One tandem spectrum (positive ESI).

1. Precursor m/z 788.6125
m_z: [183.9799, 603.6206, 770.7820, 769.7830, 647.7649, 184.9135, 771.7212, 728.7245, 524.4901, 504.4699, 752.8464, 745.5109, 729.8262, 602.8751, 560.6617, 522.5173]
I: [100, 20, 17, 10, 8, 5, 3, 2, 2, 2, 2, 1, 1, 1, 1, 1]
Ion C44H87NO8P+, likely [M+H]+ of C44H86NO8P; structure open. A better scan would help confirm this. (p = 0.93). Observed at 66.2 min.

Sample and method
Organism: Homo sapiens
Instrument: LTQ Orbitrap Velos
Preparation in this study: MPLEx chloroform/methanol extraction of cells, lipid (organic) phase dried; LC-MS/MS lipidomics in positive mode on a C18 HSS T3 column, LTQ Orbitrap Velos.
Treatment: mock infection (control)
Material: primary lung fibroblasts
Time: 0 h
Method: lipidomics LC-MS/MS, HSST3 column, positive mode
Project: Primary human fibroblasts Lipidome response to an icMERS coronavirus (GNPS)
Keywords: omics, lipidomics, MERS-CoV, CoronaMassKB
